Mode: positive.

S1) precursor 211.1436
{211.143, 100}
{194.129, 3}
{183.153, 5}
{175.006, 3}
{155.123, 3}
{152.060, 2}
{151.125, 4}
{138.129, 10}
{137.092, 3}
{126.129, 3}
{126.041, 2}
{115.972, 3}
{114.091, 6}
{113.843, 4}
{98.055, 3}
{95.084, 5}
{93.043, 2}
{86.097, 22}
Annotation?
The ion is C11H19N2O2+. A better scan would help confirm this. Eluted at 5.1 min.

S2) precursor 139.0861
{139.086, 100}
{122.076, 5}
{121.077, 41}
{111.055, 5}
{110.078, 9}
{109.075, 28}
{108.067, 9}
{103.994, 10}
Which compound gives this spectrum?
Best ion formula, uncertain: C7H11N2O+. A better scan would help confirm this. Eluted at 5.1 min.

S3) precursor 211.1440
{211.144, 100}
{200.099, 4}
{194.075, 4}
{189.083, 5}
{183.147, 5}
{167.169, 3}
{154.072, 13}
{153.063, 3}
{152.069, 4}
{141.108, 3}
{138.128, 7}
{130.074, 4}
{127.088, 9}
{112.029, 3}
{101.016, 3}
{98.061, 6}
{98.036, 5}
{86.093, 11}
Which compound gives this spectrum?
[M+H]+ of C11H18N2O2; a weak lead is Cyclo(proline-leucine), CC(C)CC1NC(=O)C2CCCN2C1=O or something close to it. Eluted at 5.1 min.

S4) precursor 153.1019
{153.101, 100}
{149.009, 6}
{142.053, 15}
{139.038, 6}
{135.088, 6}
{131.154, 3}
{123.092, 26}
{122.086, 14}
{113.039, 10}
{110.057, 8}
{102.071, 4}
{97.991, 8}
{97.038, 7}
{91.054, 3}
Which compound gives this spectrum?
The ion is C8H13N2O+. A better scan would help confirm this. Eluted at 5.1 min.

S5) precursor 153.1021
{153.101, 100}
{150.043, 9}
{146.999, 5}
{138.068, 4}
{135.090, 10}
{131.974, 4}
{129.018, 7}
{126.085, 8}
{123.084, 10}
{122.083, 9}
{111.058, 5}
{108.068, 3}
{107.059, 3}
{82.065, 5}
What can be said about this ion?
The ion is C8H13N2O+. A better scan would help confirm this. Eluted at 5.2 min.

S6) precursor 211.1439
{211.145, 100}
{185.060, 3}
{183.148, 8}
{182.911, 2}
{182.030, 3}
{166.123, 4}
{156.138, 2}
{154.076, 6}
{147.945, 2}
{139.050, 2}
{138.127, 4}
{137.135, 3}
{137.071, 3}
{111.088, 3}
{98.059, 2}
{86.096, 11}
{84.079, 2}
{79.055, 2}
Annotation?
Losses from the precursor: CO to 183.148. By mass alone: 156.138 C9H18NO+, 86.096 C5H12N+. No confident formula. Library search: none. Eluted at 5.2 min.

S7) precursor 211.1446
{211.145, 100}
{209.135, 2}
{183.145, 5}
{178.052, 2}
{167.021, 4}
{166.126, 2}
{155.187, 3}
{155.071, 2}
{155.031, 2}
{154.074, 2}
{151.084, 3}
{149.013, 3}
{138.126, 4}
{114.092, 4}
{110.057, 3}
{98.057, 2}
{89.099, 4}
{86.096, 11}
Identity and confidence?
[M+H]+ of C11H18N2O2; a weak lead is Cyclo(proline-leucine), CC(C)CC1NC(=O)C2CCCN2C1=O or something close to it. Eluted at 5.2 min.

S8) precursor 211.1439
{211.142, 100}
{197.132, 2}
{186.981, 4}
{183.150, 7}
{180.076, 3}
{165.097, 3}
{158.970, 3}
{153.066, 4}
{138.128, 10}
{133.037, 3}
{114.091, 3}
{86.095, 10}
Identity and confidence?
[M+H]+ of C11H18N2O2; a weak lead is Cyclo(proline-leucine), CC(C)CC1NC(=O)C2CCCN2C1=O or something close to it. Likely class: Carboxylic acids and derivatives. Confidence 0.61. Eluted at 5.2 min.
Possible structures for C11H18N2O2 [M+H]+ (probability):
- 61% Cyclo(proline-leucine), CC(C)CC1NC(=O)C2CCCN2C1=O
- 39% not listed
Assigned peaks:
- 211.142 C11H19N2O2+ (precursor)
- 153.066 C7H9N2O2+
- 138.128 C9H16N+
- 114.091 C6H12NO+
- 86.095 C5H12N+

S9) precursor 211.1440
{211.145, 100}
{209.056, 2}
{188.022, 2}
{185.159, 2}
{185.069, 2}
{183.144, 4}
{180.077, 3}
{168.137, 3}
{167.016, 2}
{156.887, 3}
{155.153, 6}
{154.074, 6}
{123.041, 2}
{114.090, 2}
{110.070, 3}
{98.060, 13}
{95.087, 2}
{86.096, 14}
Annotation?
Losses from the precursor: HNCO to 168.137. By mass alone: 155.153 C9H19N2+, 114.090 C6H12NO+, 86.096 C5H12N+. No confident formula. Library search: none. Eluted at 5.3 min.

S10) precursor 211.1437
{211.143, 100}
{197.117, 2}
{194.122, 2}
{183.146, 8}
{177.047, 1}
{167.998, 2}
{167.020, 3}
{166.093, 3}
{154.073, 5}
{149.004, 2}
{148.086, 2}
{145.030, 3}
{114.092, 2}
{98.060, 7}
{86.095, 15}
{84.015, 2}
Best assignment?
Best ion formula, uncertain: C11H19N2O2+. Eluted at 5.3 min.

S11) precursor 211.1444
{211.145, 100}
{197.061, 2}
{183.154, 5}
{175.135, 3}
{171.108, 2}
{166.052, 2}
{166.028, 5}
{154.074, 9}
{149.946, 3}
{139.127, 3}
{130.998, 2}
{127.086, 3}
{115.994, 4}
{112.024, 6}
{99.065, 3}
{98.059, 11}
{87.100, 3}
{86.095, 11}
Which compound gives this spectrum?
By mass alone: 127.086 C6H11N2O+. No confident formula. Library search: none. Eluted at 5.3 min.

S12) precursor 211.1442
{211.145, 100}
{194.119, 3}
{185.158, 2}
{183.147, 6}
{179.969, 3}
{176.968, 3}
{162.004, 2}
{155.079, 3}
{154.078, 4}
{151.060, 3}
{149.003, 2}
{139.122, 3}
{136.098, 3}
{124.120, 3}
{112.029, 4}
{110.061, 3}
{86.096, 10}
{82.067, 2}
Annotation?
Losses from the precursor: CO to 183.147. By mass alone: 139.122 C8H15N2+, 86.096 C5H12N+. No confident formula. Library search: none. Eluted at 5.4 min.

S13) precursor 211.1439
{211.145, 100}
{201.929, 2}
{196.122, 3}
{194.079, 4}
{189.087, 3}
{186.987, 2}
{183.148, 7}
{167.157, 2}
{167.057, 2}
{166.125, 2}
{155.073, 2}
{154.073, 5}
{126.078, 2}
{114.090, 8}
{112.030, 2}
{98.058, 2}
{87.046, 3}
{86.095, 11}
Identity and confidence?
Losses from the precursor: CO to 183.148. No confident formula. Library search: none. Eluted at 5.4 min.

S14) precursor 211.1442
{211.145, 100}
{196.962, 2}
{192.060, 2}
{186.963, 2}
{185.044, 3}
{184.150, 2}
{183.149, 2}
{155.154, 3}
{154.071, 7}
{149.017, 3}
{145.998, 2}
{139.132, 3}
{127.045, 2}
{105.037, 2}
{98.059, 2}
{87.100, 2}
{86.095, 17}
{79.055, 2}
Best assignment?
Losses from the precursor: CO to 183.149. By mass alone: 155.154 C9H19N2+, 98.059 C5H8NO+. No confident formula. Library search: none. Eluted at 5.4 min.

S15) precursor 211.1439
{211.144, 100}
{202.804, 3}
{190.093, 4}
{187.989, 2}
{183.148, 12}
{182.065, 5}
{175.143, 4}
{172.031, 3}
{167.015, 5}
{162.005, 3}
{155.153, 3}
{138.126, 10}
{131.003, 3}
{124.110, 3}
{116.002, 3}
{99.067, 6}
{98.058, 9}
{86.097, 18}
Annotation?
[M+H]+ of C11H18N2O2; a weak lead is Cyclo(proline-leucine), CC(C)CC1NC(=O)C2CCCN2C1=O or something close to it. Eluted at 5.5 min.

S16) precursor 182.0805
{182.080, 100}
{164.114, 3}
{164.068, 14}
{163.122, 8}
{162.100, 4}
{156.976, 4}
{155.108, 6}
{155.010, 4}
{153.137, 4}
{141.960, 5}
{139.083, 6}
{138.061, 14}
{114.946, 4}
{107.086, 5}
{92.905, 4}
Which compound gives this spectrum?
Losses from the precursor: H2O to 164.068. By mass alone: 107.086 C8H11+. No confident formula. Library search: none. Eluted at 5.5 min.

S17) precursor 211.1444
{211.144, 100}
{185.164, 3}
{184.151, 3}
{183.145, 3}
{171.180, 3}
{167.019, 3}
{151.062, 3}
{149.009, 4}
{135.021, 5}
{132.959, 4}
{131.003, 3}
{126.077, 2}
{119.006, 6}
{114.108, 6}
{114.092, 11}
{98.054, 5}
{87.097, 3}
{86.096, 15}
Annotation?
Likely formula C11H18N2O2 ([M+H]+, ion C11H19N2O2+). Eluted at 5.5 min.

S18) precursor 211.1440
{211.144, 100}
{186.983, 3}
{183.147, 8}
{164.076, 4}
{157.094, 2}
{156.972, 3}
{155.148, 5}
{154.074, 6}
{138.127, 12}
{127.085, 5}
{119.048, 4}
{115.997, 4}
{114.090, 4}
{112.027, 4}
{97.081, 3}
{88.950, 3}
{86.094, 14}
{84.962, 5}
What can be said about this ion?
Best ion formula, uncertain: C11H19N2O2+. Eluted at 5.5 min.

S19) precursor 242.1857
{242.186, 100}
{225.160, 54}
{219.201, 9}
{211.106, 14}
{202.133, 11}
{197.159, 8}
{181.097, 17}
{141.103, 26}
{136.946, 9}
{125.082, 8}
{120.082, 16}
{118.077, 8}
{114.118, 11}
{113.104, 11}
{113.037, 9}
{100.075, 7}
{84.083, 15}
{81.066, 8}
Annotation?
Best ion formula, uncertain: C12H24N3O2+. A better scan would help confirm this. Eluted at 5.5 min.

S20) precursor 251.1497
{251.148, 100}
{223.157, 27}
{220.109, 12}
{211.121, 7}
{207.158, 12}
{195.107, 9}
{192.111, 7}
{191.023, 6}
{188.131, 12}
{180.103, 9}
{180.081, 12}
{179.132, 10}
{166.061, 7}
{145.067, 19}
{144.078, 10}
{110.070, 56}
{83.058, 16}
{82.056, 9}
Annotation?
Best ion formula, uncertain: C12H19N4O2+. A better scan would help confirm this. Eluted at 5.5 min.

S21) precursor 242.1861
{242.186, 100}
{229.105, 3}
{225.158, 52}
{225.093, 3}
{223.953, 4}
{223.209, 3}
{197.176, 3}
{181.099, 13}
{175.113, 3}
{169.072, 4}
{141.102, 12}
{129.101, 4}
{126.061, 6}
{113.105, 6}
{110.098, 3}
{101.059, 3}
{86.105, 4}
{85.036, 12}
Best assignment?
Best ion formula, uncertain: C12H24N3O2+. A better scan would help confirm this. Confidence 0.73. Eluted at 5.6 min.
Assigned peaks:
- 242.186 C12H24N3O2+ (precursor)
- 225.158 C12H21N2O2+
- 141.102 C7H13N2O+
- 129.101 C6H13N2O+
- 101.059 C5H9O2+

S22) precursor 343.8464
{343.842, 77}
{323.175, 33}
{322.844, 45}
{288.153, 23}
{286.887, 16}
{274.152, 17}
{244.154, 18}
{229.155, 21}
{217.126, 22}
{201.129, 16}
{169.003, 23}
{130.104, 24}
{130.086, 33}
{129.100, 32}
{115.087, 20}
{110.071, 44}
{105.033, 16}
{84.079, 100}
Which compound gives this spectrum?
By mass alone: 130.086 C6H12NO2+, 110.071 C5H8N3+, 105.033 C7H5O+. No confident formula. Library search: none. Eluted at 5.6 min.

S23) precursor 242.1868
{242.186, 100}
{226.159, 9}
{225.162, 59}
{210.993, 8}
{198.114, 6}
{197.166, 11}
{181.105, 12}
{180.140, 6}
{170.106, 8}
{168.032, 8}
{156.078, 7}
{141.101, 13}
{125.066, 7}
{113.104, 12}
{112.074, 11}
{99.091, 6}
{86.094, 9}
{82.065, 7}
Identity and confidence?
Best ion formula, uncertain: C12H24N3O2+. A better scan would help confirm this. Eluted at 5.6 min.

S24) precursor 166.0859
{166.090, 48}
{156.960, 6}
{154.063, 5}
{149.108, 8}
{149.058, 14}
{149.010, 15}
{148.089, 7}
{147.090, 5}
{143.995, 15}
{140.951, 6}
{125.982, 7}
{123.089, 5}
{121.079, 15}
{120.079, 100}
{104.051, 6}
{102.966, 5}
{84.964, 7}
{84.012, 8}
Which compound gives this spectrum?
Likely formula C9H11NO2 ([M+H]+, ion C9H12NO2+). A better scan would help confirm this. Confidence 0.85. Eluted at 5.6 min.
Possible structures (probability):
- 12% Phenylalanine, NC(Cc1ccccc1)C(=O)O as [M+H]+
- 6% Cinnamic acid, O=C(O)C=Cc1ccccc1 as [M+NH4]+
- 82% not listed
Assigned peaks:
- 149.058 C9H9O2+
- 120.079 C8H10N+

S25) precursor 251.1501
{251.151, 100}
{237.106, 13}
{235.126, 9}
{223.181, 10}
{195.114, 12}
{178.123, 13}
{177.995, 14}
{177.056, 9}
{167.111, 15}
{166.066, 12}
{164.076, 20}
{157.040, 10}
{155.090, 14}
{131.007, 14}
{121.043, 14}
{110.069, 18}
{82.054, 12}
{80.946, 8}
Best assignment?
Best ion formula, uncertain: C12H19N4O2+. A better scan would help confirm this. Some main peaks are unassigned, so the spectrum may be mixed. Eluted at 5.6 min.

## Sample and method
Organism listed for the study: Escherichia coli
Instrument: maXis 4G
Run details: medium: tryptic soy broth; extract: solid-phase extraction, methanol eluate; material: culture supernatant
Title: AMG Bloom Attack
Accession: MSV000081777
